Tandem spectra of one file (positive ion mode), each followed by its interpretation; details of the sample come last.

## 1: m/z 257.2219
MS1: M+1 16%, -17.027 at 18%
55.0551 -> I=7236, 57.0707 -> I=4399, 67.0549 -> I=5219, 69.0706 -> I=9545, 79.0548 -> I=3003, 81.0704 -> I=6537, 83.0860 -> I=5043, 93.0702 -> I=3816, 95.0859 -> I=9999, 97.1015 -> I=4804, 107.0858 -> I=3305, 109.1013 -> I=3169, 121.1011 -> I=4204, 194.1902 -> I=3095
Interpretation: Ion C14H29N2O2+, likely [M+H]+ of C14H28N2O2; structure open. (p = 0.71). tR 6.2 min. Collision energy 55.
Fragment ions: 194.1902 C13H24N+ | 121.1011 C9H13+ | 109.1013 C8H13+ | 107.0858 C8H11+ | 97.1015 C7H13+ | 95.0859 C7H11+ | 93.0702 C7H9+ | 83.0860 C6H11+ | 81.0704 C6H9+ | 79.0548 C6H7+ | 69.0706 C5H9+ | 67.0549 C5H7+ | 57.0707 C4H9+ | 55.0551 C4H7+
Ranked candidates: 0.47 tetradecanediamide, NC(=O)CCCCCCCCCCCCC(N)=O as [M+H]+ | 0.11 13-cyanotridecanoic acid, N#CCCCCCCCCCCCCC(=O)O as [M+NH4]+ | 0.42 other

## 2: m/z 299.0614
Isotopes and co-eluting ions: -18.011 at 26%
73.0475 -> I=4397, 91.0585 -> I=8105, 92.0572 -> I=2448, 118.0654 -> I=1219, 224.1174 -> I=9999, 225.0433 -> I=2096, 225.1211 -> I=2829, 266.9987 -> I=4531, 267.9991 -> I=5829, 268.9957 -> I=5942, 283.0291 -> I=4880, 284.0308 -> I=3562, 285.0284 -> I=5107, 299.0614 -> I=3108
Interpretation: Small ions: 118.0654 C8H8N+. No formula scored well. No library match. tR 6.2 min. Collision energy 55.

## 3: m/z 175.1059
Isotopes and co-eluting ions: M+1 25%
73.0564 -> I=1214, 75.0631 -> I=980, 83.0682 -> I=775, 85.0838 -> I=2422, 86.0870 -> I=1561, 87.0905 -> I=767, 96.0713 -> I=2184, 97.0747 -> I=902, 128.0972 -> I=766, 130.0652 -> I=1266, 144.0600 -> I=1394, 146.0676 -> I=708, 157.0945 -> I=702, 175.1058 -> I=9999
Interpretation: Precursor loses H2O to 157.0945. No formula scored well. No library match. tR 6.5 min. Collision energy 55.

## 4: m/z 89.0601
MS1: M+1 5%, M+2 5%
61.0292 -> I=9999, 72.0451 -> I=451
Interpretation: Ion C4H9O2+, likely [M+H]+ of C4H8O2; structure open. (p = 0.76). tR 6.6 min. Collision energy 55.
Fragment ions: 61.0292 C2H5O2+
Ranked candidates for C4H8O2 [M+H]+: 0.41 Ethyl acetate, CCOC(C)=O | 0.05 2-methoxy-3-methyloxirane, COC1OC1C | 0.04 2-methyloxetan-2-ol, CC1(O)CCO1 | 0.50 other

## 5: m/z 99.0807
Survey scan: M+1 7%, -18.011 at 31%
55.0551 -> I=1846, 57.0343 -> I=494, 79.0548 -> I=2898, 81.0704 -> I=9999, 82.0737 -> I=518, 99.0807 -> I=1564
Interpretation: Ion C6H11O+, likely [M+H]+ of C6H10O; structure open. (p = 0.79). tR 6.6 min. Collision energy 55.
Fragment ions: 99.0807 precursor | 81.0704 C6H9+ | 57.0343 C3H5O+ | 55.0551 C4H7+
Ranked candidates for C6H10O [M+H]+: 0.25 Cyclohexanone, O=C1CCCCC1 | 0.08 3-methylcyclopentanone, CC1CCC(=O)C1 | 0.07 4-hexen-3-one, CC=CC(=O)CC | 0.60 other

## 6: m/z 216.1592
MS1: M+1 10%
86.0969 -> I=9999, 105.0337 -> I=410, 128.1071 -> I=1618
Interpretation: Likely Ethyl 3-(N-butylacetamido)propionate, CCCCN(CCC(=O)OCC)C(C)=O (C11H21NO3, [M+H]+). Likely class: Carboxylic acids and derivatives. (p = 0.89). tR 6.7 min. Collision energy 55.
Fragment ions: 128.1071 C7H14NO+ from *CN(CCCC)C(C)=O | 105.0337 C7H5O+ | 86.0969 C5H12N+
Ranked candidates for C11H21NO3 [M+H]+: 0.89 Ethyl 3-(N-butylacetamido)propionate, CCCCN(CCC(=O)OCC)C(C)=O | 0.11 other

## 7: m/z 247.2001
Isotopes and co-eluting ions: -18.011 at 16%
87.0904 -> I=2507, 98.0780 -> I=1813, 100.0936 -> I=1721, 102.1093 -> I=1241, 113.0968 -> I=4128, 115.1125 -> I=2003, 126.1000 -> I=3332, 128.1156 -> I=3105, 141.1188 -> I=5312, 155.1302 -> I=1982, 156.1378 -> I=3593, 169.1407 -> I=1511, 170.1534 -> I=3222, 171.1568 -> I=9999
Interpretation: Precursor loses C3H9NO2 to 156.1378. No formula scored well. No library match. tR 6.8 min. Collision energy 55.

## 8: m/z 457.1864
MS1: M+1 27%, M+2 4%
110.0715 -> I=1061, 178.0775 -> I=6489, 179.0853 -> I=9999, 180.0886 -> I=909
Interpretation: Tentative composition C26H25N4O4+. (p = 0.66). tR 7.2 min. Collision energy 55.
Fragment ions: 179.0853 C14H11+ | 178.0775 C14H10+• | 110.0715 C5H8N3+
Ranked candidates for C26H26N4O5 [M+H-H2O]+: 0.30 O=C(NC(Cc1cnc[nH]1)C(=O)N1CCCC1C(=O)O)OCC1c2ccccc2-c2ccccc21 | 0.70 other

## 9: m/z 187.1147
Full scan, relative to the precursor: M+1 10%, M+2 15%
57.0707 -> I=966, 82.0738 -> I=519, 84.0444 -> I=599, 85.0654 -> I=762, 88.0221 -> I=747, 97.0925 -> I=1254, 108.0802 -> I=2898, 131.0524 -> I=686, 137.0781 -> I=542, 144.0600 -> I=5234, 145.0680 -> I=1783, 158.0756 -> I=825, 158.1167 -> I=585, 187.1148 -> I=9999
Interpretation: Tentative composition C10H19OS+. (p = 0.53). tR 7.3 min. Collision energy 55.
Fragment ions: 187.1148 precursor | 145.0680 C7H13OS+ | 131.0524 C6H11OS+ | 85.0654 C5H9O+ | 57.0707 C4H9+

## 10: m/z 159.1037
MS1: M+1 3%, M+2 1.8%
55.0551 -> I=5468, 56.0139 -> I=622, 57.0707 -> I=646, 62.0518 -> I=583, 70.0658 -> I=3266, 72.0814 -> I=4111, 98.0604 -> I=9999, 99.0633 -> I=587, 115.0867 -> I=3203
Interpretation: Tentative composition C7H13N2O2+. What was isolated is the M+2 isotope of that ion. (p = 0.70). tR 7.6 min. Collision energy 55.

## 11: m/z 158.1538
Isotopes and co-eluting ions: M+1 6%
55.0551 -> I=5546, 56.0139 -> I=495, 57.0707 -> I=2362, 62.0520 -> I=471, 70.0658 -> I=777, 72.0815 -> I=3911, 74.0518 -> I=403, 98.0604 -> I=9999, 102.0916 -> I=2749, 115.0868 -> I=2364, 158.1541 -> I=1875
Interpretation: Ion C9H20NO+, likely [M+H]+ of C9H19NO; structure open. (p = 0.94). tR 7.7 min. Collision energy 55.
Fragment ions: 158.1541 precursor | 102.0916 C5H12NO+ | 72.0815 C4H10N+ | 70.0658 C4H8N+ | 57.0707 C4H9+ | 55.0551 C4H7+

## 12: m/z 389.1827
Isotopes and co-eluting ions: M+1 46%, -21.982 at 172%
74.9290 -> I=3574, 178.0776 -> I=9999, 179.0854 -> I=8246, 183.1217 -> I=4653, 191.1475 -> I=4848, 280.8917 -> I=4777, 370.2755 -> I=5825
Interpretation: The ion is C22H26N2NaO3+. Another ion of the same compound would help confirm this. tR 8.0 min. Collision energy 55.

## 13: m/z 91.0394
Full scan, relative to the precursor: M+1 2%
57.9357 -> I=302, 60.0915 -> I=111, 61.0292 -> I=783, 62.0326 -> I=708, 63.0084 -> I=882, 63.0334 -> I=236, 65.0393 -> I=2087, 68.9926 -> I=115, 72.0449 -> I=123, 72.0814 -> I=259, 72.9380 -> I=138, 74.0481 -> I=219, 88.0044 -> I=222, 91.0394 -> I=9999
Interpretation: Precursor loses C2H4 to 63.0084, CH2O to 61.0292. No formula scored well. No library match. tR 8.1 min. Collision energy 55.

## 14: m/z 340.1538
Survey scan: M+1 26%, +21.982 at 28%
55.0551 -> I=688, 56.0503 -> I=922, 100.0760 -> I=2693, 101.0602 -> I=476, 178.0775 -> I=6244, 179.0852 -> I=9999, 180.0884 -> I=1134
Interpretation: Tentatively 5-(9H-fluoren-9-ylmethoxycarbonylamino)pentanoic acid, O=C(O)CCCCNC(=O)OCC1c2ccccc2-c2ccccc21 or a related isomer (C20H21NO4, [M+H]+). Likely class: Fluorenes. (p = 0.51). tR 8.2 min. Collision energy 55.
Fragment ions: 179.0852 C14H11+ | 178.0775 C14H10+• | 101.0602 C5H9O2+ | 100.0760 C5H10NO+ | 56.0503 C3H6N+ | 55.0551 C4H7+
Ranked candidates for C20H21NO4 [M+H]+: 0.42 5-(9H-fluoren-9-ylmethoxycarbonylamino)pentanoic acid, O=C(O)CCCCNC(=O)OCC1c2ccccc2-c2ccccc21 | 0.07 Fmoc-valine, CC(C)C(NC(=O)OCC1c2ccccc2-c2ccccc21)C(=O)O | 0.51 other

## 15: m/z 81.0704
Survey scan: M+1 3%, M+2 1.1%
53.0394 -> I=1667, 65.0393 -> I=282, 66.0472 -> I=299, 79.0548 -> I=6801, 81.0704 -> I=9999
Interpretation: Precursor loses C2H4 to 53.0394. Small ions: 79.0548 C6H7+. No formula scored well. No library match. tR 8.2 min. Collision energy 55.

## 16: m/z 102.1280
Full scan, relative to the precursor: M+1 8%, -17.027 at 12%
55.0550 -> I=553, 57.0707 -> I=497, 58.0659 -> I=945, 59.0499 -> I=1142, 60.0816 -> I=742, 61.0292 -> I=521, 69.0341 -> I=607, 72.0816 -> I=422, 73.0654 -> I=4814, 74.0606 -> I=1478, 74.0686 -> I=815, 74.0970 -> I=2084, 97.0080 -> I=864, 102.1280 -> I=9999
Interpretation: Tentative composition C6H16N+. tR 8.4 min. Collision energy 55.

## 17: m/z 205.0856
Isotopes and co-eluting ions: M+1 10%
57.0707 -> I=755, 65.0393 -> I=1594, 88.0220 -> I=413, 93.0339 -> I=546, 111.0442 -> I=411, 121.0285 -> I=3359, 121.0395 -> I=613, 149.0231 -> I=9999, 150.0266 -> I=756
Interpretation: Likely Monobutyl phthalate, CCCCOC(=O)c1ccccc1C(=O)O or a close isomer (C12H14O4, [M+H-H2O]+). Likely class: Benzene and substituted derivatives. (p = 0.87). tR 8.4 min. Collision energy 55.
Fragment ions: 149.0231 C8H5O3+ | 121.0285 C7H5O2+ | 111.0442 C6H7O2+ | 93.0339 C6H5O+ | 65.0393 C5H5+ | 57.0707 C4H9+
Ranked candidates for C12H14O4 [M+H-H2O]+: 0.35 Monobutyl phthalate, CCCCOC(=O)c1ccccc1C(=O)O | 0.65 other

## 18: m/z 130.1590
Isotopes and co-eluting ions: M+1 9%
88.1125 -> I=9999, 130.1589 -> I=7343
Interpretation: The ion is C8H20N+. Likely class: Organonitrogen compounds. (p = 1.00). tR 8.4 min. Collision energy 55.
Fragment ions: 130.1589 precursor | 88.1125 C5H14N+

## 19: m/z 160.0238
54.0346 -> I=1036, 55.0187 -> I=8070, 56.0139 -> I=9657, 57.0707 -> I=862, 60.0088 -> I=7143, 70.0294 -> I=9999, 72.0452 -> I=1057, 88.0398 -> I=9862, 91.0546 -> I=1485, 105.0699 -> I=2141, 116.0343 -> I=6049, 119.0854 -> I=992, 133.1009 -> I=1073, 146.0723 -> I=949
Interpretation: Ion C5H6NO5+, likely [M+H]+ of C5H5NO5; structure open. (p = 0.84). tR 8.6 min. Collision energy 55.
Fragment ions: 116.0343 C4H6NO3+ | 88.0398 C3H6NO2+ | 72.0452 C3H6NO+ | 70.0294 C3H4NO+ | 60.0088 CH2NO2+ | 56.0139 C2H2NO+ | 55.0187 C3H3O+ | 54.0346 C3H4N+
Ranked candidates for C5H5NO5 [M+H]+: 0.49 (2,5-dioxopyrrolidin-1-yl) hydrogen carbonate, O=C(O)ON1C(=O)CCC1=O | 0.03 7-hydroxy-1,3-dioxa-7-azaspiro[3.4]octane-2,8-dione, O=C1OC2(CCN(O)C2=O)O1 | 0.48 other

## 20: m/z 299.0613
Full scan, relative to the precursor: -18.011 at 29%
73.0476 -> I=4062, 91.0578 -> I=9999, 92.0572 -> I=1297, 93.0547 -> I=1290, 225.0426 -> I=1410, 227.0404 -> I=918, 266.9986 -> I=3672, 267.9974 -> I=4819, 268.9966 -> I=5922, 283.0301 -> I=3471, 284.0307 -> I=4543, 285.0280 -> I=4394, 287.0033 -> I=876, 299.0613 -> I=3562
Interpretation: Small ions: 93.0547 C3H9O3+. No formula scored well. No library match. tR 8.7 min. Collision energy 55.

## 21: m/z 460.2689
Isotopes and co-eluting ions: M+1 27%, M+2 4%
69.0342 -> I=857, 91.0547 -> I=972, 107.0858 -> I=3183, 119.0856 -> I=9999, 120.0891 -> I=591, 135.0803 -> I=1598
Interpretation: Candidate ion formulas, none certain: C26H38NO6+ (score 0.87, explains 75%). If C26H38NO6+: peaks explained: 135.0803 C9H11O+, 119.0856 C9H11+, 107.0858 C8H11+, 91.0547 C7H7+, 69.0342 C4H5O+. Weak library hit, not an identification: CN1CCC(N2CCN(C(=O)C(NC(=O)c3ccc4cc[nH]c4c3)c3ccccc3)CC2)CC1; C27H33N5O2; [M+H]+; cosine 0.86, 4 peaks. tR 8.9 min. Collision energy 55.

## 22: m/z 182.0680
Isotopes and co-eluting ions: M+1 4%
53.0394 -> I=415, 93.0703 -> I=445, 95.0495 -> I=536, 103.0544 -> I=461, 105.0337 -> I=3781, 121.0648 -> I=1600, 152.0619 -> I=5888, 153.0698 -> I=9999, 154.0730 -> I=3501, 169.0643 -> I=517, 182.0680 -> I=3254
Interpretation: Ion C13H9O+, likely [M+H]+ of C13H8O; structure open. What was isolated is the M+1 isotope of that ion. (p = 0.78). tR 9.0 min. Collision energy 55.

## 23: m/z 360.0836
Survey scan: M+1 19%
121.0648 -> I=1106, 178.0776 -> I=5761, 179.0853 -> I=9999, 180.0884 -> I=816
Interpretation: Tentative composition C19H15NNaO5+. Likely class: Fluorenes. (p = 0.60). tR 9.1 min. Collision energy 55.
Fragment ions: 179.0853 C14H11+ | 178.0776 C14H10+• | 121.0648 C8H9O+
Ranked candidates for C19H15NO5 [M+Na]+: 0.46 O=C(OCC1c2ccccc2-c2ccccc21)ON1C(=O)CCC1=O | 0.54 other

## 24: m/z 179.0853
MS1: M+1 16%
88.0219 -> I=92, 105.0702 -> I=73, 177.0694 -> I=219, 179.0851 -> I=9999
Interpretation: The ion is C14H11+. tR 9.2 min. Collision energy 55.

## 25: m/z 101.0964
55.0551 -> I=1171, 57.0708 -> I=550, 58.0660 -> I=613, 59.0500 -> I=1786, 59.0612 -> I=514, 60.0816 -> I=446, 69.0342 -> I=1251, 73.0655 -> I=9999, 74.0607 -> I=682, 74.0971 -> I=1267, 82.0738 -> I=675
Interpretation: Tentative composition C6H13O+. (p = 0.58) The spectrum may be mixed. tR 9.5 min. Collision energy 55.
Fragment ions: 73.0655 C4H9O+ | 59.0500 C3H7O+ | 57.0708 C4H9+ | 55.0551 C4H7+
Ranked candidates for C6H12O [M+H]+: 0.09 2-ethyl-2-methylcyclopropan-1-ol, CCC1(C)CC1O | 0.08 2-Methylpentanal, CCCC(C)C=O | 0.07 2-Hexanone, CCCCC(C)=O | 0.05 1-ethoxy-2-methylcyclopropane, CCOC1CC1C | 0.71 other

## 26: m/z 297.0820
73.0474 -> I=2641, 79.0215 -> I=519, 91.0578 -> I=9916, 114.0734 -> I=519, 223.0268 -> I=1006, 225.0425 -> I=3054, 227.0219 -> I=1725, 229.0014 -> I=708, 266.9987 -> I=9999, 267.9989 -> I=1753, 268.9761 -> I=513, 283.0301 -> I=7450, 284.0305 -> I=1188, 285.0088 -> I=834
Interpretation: Reads as siloxane background ion. (p = 0.95). tR 9.8 min. Collision energy 55.

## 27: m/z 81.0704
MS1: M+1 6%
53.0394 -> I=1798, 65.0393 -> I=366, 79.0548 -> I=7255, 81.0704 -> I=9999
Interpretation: Precursor loses C2H4 to 53.0394. Small ions: 79.0548 C6H7+. No formula scored well. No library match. tR 9.8 min. Collision energy 55.

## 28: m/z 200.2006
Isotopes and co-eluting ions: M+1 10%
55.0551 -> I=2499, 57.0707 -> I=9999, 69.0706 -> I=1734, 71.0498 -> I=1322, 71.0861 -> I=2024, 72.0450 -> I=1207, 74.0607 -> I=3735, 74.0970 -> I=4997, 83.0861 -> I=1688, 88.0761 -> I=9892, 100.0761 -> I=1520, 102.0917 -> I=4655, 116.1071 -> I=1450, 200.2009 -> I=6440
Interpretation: Likely Dodecanamide, CCCCCCCCCCCC(N)=O or a close isomer (C12H25NO, [M+H]+). Likely class: Fatty Acyls. (p = 0.74). tR 9.9 min. Collision energy 55.
Fragment ions: 200.2009 precursor | 116.1071 C6H14NO+ | 102.0917 C5H12NO+ | 100.0761 C5H10NO+ | 88.0761 C4H10NO+ | 83.0861 C6H11+ | 74.0970 C4H12N+ | 74.0607 C3H8NO+ | 72.0450 C3H6NO+ | 71.0861 C5H11+ | 71.0498 C4H7O+ | 69.0706 C5H9+ | 57.0707 C4H9+ | 55.0551 C4H7+
Ranked candidates for C12H25NO [M+H]+: 0.74 Dodecanamide, CCCCCCCCCCCC(N)=O | 0.26 other

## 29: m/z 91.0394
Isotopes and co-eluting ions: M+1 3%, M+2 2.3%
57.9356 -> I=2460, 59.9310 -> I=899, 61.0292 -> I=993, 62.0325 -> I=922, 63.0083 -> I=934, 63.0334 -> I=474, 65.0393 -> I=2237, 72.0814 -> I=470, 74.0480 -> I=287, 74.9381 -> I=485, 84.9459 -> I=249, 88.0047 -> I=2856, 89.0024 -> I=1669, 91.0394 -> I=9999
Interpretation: Precursor loses C2H4 to 63.0083, CH2O to 61.0292. No formula scored well. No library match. tR 10.3 min. Collision energy 55.

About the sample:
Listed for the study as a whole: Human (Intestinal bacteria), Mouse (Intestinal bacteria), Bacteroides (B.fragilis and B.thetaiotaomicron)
Acquired on: Thermo Q-Exactive HF
Preparation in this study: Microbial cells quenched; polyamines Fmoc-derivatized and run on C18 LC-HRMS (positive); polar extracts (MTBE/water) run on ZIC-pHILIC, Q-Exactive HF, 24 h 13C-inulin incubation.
Treatment: 13C-labelled inulin tracer
Method: Fmoc-derivatization-LC-HRMS
Time: 24 h
Material: culture medium supernatant
Title: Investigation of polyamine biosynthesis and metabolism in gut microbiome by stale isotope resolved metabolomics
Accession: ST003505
